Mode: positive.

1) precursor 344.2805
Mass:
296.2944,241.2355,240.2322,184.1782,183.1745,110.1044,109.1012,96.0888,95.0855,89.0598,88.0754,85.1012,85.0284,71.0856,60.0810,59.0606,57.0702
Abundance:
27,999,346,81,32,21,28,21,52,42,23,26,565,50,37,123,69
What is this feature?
Assigned ions: 240.2322 C15H30NO+, 85.0284 C4H5O2+. Best ion formula, uncertain: C19H38NO4+. The spectrum may be mixed. Eluted at 341 s. CE 40.

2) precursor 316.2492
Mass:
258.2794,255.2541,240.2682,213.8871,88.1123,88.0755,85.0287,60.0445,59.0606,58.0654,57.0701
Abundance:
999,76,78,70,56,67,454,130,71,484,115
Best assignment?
By mass alone: 88.1123 C5H14N+, 88.0755 C4H10NO+, 85.0287 C4H5O2+, 60.0445 C2H6NO+, 59.0606 C2H7N2+, 58.0654 C3H8N+, 57.0701 C4H9+. The spectrum may be mixed. Eluted at 247 s. CE 40.

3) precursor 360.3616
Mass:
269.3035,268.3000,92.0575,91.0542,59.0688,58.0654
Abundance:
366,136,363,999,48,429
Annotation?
Cetalkonium, CCCCCCCCCCCCCCCC[N+](C)(C)Cc1ccccc1 or a close isomer (C25H46N, [M]+). Class: Benzene and substituted derivatives. This scan alone may not settle the call. Confidence 0.90. Eluted at 240 s. CE 40.
Ranked candidates for C25H46N [M]+: 0.90 Cetalkonium, CCCCCCCCCCCCCCCC[N+](C)(C)Cc1ccccc1 | 0.10 something else

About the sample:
Organism or sample type: Mus musculus
Instrument: Thermo Q Exactive Orbitrap
Treatment: vehicle (saline, oral gavage)
Time: 2 hours after treatment
Material: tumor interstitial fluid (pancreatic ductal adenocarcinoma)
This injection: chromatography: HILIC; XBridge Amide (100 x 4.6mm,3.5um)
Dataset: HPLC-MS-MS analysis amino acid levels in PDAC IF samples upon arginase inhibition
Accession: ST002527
